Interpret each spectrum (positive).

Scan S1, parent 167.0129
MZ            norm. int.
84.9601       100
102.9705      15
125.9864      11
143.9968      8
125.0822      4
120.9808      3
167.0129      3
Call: Reads as inorganic or metal-containing ion. Estimated probability 0.80. Elutes at 519 s.

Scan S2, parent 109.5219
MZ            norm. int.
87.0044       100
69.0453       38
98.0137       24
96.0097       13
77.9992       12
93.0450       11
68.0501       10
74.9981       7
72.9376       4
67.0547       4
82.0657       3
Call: No formula scored well. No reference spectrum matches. Elutes at 519 s.

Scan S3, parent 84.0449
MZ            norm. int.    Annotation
84.0448       100           C4H6NO+ precursor
56.0502       27            C3H6N+ loss of CO
57.0535       8
Call: Composition C4H6NO+; not identified further. A better scan would help confirm this. Estimated probability 0.98. Elutes at 519 s.

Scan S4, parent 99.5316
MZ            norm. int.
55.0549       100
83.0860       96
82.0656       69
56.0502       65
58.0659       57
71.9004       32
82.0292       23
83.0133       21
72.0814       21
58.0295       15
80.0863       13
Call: No formula scored well. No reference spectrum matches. Elutes at 520 s.

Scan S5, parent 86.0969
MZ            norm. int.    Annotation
86.0969       100           C5H12N+ precursor
58.0659       19            C3H8N+ loss of C2H4
69.0706       13            C5H9+ loss of NH3
Call: Likely formula C5H11N ([M+H]+, ion C5H12N+). Estimated probability 0.87. Elutes at 520 s.
Ranked candidates for C5H11N [M+H]+: Piperidine, C1CCNCC1, p=36%; none of these, p=64%

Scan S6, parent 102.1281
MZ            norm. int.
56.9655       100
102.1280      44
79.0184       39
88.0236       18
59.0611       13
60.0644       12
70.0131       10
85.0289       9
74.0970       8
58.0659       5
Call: Tentative composition C6H16N+. Some main peaks are unassigned, so the spectrum may be mixed. Elutes at 521 s.

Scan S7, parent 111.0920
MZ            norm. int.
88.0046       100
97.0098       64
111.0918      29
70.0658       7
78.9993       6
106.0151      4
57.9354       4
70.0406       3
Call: Composition C6H11N2+; not identified further. A better scan would help confirm this. Some main peaks are unassigned, so the spectrum may be mixed. Elutes at 525 s.

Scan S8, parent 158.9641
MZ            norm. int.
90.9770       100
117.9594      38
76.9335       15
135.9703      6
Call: Reads as inorganic or metal-containing ion. Estimated probability 0.80. Elutes at 525 s.

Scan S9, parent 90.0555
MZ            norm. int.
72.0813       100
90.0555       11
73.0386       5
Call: Tentative composition C3H8NO2+. A better scan would help confirm this. Some main peaks are unassigned, so the spectrum may be mixed. Elutes at 527 s.

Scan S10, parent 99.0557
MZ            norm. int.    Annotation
99.0556       100           C4H7N2O+ precursor
82.0657       28
56.0502       27            C3H6N+ loss of HNCO
57.0455       24            C2H5N2+ loss of C2H2O
81.0452       10            C4H5N2+ loss of H2O
58.0659       8
71.0496       5
71.0611       4             C3H7N2+ loss of CO
Call: Likely formula C4H6N2O ([M+H]+, ion C4H7N2O+). Estimated probability 0.88. Elutes at 527 s.

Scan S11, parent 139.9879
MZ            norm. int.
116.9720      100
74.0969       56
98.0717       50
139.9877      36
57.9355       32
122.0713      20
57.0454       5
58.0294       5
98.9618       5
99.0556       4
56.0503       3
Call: Reads as inorganic or metal-containing ion. A better scan would help confirm this. Estimated probability 0.72. Elutes at 528 s.

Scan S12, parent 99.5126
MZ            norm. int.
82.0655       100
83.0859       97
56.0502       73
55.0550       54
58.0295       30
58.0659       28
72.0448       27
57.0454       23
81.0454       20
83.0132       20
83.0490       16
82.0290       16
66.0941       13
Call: No formula scored well. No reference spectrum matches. Elutes at 529 s.

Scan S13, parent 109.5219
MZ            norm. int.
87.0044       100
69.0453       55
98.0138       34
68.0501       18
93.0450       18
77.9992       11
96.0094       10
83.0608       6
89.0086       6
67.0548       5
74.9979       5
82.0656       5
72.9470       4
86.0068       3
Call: No formula scored well. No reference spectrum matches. Elutes at 530 s.

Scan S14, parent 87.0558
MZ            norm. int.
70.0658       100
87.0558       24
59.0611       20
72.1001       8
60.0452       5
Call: Composition C3H7N2O+; not identified further. A better scan would help confirm this. Elutes at 530 s.

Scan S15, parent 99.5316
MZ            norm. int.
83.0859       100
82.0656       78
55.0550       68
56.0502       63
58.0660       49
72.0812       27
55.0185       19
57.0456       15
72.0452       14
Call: No formula scored well. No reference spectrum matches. Elutes at 531 s.

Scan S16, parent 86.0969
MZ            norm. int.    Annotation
86.0969       100           C5H12N+ precursor
58.0657       25            C3H8N+ loss of C2H4
69.0705       18            C5H9+ loss of NH3
69.0341       3
66.9552       2
Call: Likely formula C5H11N ([M+H]+, ion C5H12N+). Estimated probability 0.89. Elutes at 531 s.
Ranked candidates for C5H11N [M+H]+: Piperidine, C1CCNCC1, p=40%; 3-methylbutan-1-imine, CC(C)CC=N, p=10%; 2-methylbutan-1-imine, CCC(C)C=N, p=4%; none of these, p=46%

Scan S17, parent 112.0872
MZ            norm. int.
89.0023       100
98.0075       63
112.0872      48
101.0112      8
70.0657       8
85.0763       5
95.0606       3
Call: Likely formula C5H9N3 ([M+H]+, ion C5H10N3+). Some main peaks are unassigned, so the spectrum may be mixed. Elutes at 532 s.

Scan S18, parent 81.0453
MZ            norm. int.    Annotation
54.0346       100           C3H4N+ loss of HCN
81.0451       77            C4H5N2+ precursor
79.0547       11
72.0174       5
Call: Likely formula C4H4N2 ([M+H]+, ion C4H5N2+). A better scan would help confirm this. Estimated probability 0.90. Elutes at 533 s.
Ranked candidates for C4H4N2 [M+H]+: Pyrimidine, c1cncnc1, p=14%; Pyrazine, c1cnccn1, p=10%; Pyridazine, c1ccnnc1, p=3%; none of these, p=73%

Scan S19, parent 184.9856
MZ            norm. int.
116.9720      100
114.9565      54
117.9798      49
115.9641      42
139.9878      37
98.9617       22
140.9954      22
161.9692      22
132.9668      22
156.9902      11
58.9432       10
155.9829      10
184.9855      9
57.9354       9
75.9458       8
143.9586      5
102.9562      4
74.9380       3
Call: Reads as inorganic or metal-containing ion. Estimated probability 0.80. Elutes at 536 s.

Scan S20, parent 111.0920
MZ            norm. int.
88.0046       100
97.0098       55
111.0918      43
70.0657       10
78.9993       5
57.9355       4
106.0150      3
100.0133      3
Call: Composition C6H11N2+; not identified further. A better scan would help confirm this. Some main peaks are unassigned, so the spectrum may be mixed. Elutes at 536 s.

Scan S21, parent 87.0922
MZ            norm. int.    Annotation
87.0920       100           C4H11N2+ precursor
70.0656       59            C4H8N+ loss of NH3
59.0610       13            C2H7N2+ loss of C2H4
71.0478       11
Call: Likely formula C4H10N2 ([M+H]+, ion C4H11N2+). Estimated probability 0.85. Elutes at 539 s.

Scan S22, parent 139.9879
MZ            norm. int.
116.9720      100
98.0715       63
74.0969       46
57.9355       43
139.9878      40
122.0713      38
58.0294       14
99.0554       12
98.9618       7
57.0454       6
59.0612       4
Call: No formula scored well. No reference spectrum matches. Elutes at 539 s.

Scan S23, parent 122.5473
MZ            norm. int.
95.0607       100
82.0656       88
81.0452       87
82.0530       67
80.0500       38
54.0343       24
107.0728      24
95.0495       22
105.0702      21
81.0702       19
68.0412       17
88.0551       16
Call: No formula scored well. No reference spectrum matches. Elutes at 539 s.

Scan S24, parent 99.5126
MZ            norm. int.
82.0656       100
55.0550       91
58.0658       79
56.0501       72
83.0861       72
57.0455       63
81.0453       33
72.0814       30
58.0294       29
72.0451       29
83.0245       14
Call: No formula scored well. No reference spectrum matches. Elutes at 540 s.

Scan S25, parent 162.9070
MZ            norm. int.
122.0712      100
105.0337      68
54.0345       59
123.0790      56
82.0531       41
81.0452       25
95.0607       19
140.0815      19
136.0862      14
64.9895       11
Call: No formula scored well. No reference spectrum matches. Elutes at 540 s.

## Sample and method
MS platform: Q Exactive Plus
Preparation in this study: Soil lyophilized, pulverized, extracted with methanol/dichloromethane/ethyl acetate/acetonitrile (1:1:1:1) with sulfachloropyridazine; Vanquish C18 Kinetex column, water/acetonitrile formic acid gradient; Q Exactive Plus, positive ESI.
Setting: city: Raleigh
Method: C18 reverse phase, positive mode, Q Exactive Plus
State: NC
Extract: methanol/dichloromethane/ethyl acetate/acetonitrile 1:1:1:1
Material: backyard soil
Title: Universtiy of Oklahoma USA soils 2019
Repository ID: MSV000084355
